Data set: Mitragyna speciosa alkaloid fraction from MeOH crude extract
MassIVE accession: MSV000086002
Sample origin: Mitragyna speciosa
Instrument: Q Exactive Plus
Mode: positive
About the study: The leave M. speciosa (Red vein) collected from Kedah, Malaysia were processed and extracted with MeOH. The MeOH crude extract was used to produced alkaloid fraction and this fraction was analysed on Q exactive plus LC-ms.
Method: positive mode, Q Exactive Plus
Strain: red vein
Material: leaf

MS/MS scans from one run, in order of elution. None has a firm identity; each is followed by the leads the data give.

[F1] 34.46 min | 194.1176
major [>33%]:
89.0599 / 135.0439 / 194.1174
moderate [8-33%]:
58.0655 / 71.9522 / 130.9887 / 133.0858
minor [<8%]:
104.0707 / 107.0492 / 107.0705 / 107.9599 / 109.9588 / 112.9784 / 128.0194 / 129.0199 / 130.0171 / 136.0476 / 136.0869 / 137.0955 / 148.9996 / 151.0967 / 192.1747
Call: Composition C11H16NO2+; not identified further. A better scan would help confirm this.
Assigned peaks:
- 58.0655 C3H8N+
- 107.0492 C7H7O+
- 135.0439 C8H7O2+
- 194.1174 precursor
Structure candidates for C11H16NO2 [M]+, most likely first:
- 0.37 (4-carboxyphenyl)methyl-trimethylazanium, C[N+](C)(C)Cc1ccc(C(=O)O)cc1
- 0.63 none of these

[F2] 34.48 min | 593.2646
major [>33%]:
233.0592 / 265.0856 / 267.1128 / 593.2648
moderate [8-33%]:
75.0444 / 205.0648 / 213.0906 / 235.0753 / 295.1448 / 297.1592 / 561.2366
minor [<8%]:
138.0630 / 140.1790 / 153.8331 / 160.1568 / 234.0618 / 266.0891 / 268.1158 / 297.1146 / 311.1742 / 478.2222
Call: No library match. Formula candidates: C36H37N2O6+, score 0.09. Mass differences fit CH4O to 561.2366. Fragments with one fitting formula: 160.1568 C6H18N5+, 75.0444 C3H7O2+.

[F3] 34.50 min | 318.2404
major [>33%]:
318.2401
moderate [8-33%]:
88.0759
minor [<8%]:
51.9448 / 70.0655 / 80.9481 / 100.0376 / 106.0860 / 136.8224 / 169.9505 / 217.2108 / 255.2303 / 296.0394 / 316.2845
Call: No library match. Formula: undetermined. Fragments with one fitting formula: 106.0860 C4H12NO2+, 88.0759 C4H10NO+, 70.0655 C4H8N+. Possible markers: 70.0655 (proline immonium).
